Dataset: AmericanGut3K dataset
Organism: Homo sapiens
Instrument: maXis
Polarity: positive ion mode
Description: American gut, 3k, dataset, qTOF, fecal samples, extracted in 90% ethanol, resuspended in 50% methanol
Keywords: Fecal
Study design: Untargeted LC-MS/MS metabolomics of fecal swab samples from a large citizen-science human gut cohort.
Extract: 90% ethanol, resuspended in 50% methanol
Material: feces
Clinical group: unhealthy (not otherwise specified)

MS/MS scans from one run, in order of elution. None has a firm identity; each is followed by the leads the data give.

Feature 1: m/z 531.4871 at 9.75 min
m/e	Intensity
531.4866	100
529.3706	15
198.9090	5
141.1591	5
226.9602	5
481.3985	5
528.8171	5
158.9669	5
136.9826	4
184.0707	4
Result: Best ion formula, uncertain: C32H64N2NaO2+. This ion alone may not settle the call.

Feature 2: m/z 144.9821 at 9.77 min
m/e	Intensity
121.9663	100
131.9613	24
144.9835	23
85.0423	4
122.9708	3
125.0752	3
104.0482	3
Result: Likely inorganic or metal-containing ion.

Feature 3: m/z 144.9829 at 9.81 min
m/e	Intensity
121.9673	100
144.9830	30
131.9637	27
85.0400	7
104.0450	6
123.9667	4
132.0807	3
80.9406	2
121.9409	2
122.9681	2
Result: Likely inorganic or metal-containing ion.

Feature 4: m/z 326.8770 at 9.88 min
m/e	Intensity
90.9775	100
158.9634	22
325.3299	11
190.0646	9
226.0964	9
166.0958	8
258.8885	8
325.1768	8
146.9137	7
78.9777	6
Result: Reads as salt cluster ion (C2H4O4Cl2F3Na3K+). A better scan would help confirm this.

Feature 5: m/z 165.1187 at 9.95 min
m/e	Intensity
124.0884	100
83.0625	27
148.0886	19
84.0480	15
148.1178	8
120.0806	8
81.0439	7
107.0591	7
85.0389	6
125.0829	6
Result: No confident match or formula.

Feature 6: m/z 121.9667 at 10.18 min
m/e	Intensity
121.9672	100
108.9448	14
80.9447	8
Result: Likely inorganic or metal-containing ion. A better scan would help confirm this.

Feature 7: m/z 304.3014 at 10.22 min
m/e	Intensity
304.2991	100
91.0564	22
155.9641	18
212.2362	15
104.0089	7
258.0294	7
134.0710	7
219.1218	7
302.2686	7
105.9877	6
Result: The ion is C21H38N+. A better scan would help confirm this.

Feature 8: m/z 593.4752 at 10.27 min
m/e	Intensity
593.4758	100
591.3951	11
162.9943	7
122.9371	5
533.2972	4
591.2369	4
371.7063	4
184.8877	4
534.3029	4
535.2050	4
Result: Best ion formula, uncertain: C36H65O6+. A better scan would help confirm this.

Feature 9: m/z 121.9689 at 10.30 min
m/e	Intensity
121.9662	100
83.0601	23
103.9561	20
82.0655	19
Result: Likely inorganic or metal-containing ion. A better scan would help confirm this.

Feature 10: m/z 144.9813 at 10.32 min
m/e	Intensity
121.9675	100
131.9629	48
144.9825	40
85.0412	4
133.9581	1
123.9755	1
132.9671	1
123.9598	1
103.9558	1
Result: Likely inorganic or metal-containing ion.

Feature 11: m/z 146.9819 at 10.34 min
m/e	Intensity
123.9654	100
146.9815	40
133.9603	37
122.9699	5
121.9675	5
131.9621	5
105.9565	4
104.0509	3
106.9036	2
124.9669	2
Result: Likely inorganic or metal-containing ion.

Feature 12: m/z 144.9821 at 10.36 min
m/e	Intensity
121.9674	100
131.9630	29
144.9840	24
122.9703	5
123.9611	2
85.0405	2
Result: Likely inorganic or metal-containing ion.

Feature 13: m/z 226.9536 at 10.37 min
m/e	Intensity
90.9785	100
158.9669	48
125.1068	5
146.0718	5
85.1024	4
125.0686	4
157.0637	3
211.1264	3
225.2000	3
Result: Reads as salt cluster ion (C3H3O6Na4+).

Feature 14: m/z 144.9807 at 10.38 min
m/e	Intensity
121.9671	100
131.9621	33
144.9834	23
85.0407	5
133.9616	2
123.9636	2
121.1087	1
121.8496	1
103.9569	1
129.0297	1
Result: Likely inorganic or metal-containing ion.

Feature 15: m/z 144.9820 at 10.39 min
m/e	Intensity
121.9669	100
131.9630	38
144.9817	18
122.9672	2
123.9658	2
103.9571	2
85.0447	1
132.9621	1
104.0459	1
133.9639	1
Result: Likely inorganic or metal-containing ion.

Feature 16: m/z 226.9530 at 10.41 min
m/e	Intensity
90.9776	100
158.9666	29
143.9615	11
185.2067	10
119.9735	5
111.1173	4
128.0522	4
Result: Reads as salt cluster ion (C3HO4F3Na3+).

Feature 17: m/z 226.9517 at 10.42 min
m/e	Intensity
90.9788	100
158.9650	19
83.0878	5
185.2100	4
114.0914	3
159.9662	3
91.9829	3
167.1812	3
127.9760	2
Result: Reads as salt cluster ion (C3HO4F3Na3+).

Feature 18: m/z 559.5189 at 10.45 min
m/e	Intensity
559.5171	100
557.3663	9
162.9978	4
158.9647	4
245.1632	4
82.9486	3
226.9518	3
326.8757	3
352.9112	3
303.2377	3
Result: Best ion formula, uncertain: C34H68N2NaO2+. This ion alone may not settle the call.

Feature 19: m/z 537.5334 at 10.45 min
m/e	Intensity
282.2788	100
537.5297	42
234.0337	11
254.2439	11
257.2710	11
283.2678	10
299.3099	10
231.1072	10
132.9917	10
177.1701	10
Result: [M+H]+ of C34H68N2O2; a weak lead is N-[2-(hexadecanoylamino)ethyl]hexadecanamide, CCCCCCCCCCCCCCCC(=O)NCCNC(=O)CCCCCCCCCCCCCCC or something close to it. A better scan would help confirm this.
Candidates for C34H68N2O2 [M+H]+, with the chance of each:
N-[2-(hexadecanoylamino)ethyl]hexadecanamide, CCCCCCCCCCCCCCCC(=O)NCCNC(=O)CCCCCCCCCCCCCCC 53%
other 47%
Peak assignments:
537.5297: C34H69N2O2+ precursor
282.2788: C18H36NO+

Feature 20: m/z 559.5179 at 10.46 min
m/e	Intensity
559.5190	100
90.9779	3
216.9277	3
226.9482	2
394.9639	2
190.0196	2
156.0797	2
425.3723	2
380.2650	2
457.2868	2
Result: Best ion formula, uncertain: C34H68N2NaO2+. This ion alone may not settle the call.

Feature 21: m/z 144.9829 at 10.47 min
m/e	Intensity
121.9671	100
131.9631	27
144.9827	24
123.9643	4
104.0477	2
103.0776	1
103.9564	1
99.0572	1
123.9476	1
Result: Likely inorganic or metal-containing ion.

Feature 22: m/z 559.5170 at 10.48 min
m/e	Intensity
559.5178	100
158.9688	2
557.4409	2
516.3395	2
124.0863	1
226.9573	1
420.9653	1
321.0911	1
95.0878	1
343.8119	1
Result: Best ion formula, uncertain: C34H68N2NaO2+. This ion alone may not settle the call.

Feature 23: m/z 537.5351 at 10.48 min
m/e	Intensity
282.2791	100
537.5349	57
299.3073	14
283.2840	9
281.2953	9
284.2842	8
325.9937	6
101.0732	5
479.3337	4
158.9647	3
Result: [M+H]+ of C34H68N2O2; a weak lead is N-[2-(hexadecanoylamino)ethyl]hexadecanamide, CCCCCCCCCCCCCCCC(=O)NCCNC(=O)CCCCCCCCCCCCCCC or something close to it. Class: Fatty Acyls.
Candidates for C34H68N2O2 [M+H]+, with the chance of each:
N-[2-(hexadecanoylamino)ethyl]hexadecanamide, CCCCCCCCCCCCCCCC(=O)NCCNC(=O)CCCCCCCCCCCCCCC 67%
other 33%
Peak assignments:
537.5349: C34H69N2O2+ precursor
282.2791: C18H36NO+
281.2953: C18H37N2+

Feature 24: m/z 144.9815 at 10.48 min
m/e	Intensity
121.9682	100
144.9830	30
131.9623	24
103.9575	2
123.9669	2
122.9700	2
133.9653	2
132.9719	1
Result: Likely inorganic or metal-containing ion.

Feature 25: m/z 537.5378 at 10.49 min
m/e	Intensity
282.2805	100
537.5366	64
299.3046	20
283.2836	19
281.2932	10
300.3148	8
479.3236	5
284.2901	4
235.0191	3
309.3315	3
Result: The ion is C34H69N2O2+. A better scan would help confirm this.
